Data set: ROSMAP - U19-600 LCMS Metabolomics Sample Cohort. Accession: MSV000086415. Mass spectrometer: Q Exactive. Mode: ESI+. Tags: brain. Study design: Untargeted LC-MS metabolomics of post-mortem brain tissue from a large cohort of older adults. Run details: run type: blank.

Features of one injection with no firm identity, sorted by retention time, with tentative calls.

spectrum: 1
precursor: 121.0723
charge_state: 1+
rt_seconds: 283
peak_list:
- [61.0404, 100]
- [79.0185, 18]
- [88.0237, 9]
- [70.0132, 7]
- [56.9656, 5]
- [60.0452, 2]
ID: Best ion formula, uncertain: C2H9N4O2+. Confidence 0.90.

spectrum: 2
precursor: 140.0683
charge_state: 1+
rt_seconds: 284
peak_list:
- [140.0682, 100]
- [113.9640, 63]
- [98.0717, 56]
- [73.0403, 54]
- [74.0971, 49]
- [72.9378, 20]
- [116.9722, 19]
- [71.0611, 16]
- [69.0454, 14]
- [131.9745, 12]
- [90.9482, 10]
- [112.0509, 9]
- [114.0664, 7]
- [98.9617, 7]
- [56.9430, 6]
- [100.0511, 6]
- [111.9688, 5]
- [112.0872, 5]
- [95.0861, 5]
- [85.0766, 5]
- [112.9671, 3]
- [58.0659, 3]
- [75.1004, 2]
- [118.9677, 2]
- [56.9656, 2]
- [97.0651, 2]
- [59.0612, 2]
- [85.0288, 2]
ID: By mass alone: 112.0509 C4H6N3O+, 98.0717 C4H8N3+, 73.0403 C2H5N2O+, 71.0611 C3H7N2+, 69.0454 C3H5N2+. Formula: undetermined. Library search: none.

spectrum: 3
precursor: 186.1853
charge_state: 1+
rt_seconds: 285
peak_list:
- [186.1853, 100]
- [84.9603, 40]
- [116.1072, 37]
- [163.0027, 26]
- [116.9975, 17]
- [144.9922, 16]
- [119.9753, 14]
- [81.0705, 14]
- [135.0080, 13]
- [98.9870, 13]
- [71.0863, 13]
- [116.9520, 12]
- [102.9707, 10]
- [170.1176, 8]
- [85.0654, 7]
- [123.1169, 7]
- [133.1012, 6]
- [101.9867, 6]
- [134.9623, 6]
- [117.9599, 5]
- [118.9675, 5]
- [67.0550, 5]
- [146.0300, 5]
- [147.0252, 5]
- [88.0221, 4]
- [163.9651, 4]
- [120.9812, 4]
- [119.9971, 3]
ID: Fragments: 116.1072 C6H14NO+, 81.0705 C6H9+. C11H24NO+; most likely C11H23NO as [M+H]+. No structure assigned.

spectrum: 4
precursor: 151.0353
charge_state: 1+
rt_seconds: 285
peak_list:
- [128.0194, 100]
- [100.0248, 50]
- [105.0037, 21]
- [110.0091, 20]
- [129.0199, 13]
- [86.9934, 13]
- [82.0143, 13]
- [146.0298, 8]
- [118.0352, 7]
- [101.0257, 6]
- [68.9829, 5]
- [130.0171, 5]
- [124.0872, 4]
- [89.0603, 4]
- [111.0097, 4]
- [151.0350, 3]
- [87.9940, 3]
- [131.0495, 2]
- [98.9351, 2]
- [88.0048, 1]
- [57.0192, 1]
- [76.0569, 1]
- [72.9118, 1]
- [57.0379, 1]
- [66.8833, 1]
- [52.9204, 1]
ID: Reads as magnesium adduct ion (MgC5H7N2O2+). Confidence 0.79.

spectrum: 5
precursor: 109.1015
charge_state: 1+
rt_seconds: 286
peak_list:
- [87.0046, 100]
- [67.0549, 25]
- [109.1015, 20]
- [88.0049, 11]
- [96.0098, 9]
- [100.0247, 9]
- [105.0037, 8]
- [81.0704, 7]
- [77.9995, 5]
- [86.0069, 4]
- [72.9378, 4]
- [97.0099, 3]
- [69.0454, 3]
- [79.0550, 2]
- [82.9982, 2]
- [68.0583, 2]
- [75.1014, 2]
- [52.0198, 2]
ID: Losses from the precursor: C3H6 to 67.0549. Ion formula C8H13+; adduct and structure open. May be an in-source fragment. Much of the strong signal is not assigned to this ion.

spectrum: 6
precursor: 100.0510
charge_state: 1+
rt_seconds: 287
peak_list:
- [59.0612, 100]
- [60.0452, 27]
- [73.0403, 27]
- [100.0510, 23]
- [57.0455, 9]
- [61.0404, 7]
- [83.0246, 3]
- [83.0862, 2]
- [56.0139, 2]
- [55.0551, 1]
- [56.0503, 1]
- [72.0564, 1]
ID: Losses from the precursor: HCN to 73.0403. By mass alone: 73.0403 C2H5N2O+. Formula: undetermined. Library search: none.

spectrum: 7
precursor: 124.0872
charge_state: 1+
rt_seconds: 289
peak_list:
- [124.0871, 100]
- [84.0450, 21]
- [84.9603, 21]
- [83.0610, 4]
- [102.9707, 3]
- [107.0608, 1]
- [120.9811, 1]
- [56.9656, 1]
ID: Best ion formula, uncertain: C6H10N3+. A better scan would help confirm this.

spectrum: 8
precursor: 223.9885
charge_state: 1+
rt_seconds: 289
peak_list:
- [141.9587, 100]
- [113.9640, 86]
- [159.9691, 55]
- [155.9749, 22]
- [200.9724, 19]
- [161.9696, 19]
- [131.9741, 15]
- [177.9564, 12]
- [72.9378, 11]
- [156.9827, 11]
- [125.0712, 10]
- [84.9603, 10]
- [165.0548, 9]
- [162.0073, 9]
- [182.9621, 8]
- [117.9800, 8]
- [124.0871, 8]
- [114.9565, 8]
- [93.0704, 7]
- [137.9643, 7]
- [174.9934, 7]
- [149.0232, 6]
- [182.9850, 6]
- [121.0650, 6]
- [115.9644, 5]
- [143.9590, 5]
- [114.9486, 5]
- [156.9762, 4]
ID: Reads as inorganic or metal-containing ion. Confidence 0.80.

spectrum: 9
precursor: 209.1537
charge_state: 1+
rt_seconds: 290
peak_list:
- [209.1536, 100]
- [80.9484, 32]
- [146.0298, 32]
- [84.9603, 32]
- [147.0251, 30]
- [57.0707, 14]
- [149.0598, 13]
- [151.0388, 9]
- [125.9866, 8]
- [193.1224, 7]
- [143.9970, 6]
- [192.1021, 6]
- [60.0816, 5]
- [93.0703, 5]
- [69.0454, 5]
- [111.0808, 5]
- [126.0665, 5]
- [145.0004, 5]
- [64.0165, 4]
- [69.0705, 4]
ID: Ion formula C13H21O2+; adduct and structure open. A better scan would help confirm this. Much of the strong signal is not assigned to this ion.

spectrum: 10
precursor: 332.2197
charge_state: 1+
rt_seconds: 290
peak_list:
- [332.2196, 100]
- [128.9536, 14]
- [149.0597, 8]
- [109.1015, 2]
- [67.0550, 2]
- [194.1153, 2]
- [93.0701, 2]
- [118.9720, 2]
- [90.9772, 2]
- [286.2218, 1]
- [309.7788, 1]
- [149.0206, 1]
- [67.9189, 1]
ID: Best ion formula, uncertain: C18H31NNaO3+. A better scan would help confirm this.

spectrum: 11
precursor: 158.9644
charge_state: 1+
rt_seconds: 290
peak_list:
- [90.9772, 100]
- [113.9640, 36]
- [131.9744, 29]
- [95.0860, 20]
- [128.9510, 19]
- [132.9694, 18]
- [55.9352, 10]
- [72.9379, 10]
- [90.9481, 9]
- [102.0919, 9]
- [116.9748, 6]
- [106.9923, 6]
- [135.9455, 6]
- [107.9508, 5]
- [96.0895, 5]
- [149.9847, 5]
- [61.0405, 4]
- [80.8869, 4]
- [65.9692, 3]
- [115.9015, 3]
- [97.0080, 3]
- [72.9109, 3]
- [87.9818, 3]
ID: Reads as inorganic or metal-containing ion. Confidence 0.80.

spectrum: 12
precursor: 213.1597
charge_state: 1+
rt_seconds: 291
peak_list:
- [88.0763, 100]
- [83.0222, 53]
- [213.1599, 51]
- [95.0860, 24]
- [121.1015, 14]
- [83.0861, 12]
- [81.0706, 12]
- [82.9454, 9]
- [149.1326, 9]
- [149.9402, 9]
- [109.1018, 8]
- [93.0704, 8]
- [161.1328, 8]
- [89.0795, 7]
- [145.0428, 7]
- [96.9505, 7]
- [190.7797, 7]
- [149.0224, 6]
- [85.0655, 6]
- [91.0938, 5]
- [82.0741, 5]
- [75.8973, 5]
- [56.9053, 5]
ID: Tentatively N-cyclohexylmorpholine-4-carboxamide, O=C(NC1CCCCC1)N1CCOCC1 (C11H20N2O2, [M+H]+). Confidence 0.50.
Possible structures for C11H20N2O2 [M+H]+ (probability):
  N-cyclohexylmorpholine-4-carboxamide, O=C(NC1CCCCC1)N1CCOCC1 (50%)
  none of these (50%)

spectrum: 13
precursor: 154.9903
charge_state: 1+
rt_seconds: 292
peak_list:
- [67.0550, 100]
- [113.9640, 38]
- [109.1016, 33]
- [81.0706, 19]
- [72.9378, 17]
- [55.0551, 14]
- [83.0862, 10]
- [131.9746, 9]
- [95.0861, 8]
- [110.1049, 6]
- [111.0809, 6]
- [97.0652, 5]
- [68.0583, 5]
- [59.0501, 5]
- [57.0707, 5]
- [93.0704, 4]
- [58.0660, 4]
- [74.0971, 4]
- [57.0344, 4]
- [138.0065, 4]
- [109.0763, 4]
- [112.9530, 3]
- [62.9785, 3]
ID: Reads as iron adduct ion (FeC4H7N2O+). Confidence 0.94.

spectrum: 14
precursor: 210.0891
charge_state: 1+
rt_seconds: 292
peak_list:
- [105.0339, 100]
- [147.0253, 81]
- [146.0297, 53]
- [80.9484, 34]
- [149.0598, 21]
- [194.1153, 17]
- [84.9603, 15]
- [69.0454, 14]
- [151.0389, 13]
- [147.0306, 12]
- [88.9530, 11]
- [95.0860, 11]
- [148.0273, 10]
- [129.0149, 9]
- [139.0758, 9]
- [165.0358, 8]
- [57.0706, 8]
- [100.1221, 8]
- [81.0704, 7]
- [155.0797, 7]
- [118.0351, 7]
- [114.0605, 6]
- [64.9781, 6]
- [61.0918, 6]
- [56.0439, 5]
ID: Best ion formula, uncertain: C9H17KNO2+. Another ion of the same compound would help confirm this.

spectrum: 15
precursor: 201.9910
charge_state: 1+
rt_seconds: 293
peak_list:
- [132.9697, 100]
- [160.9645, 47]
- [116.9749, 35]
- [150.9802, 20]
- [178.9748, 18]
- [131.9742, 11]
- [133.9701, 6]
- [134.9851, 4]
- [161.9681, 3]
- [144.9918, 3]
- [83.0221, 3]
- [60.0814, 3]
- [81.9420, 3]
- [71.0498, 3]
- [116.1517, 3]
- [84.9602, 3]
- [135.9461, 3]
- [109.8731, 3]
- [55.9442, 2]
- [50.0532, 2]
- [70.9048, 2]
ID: Reads as inorganic or metal-containing ion. Confidence 0.80.
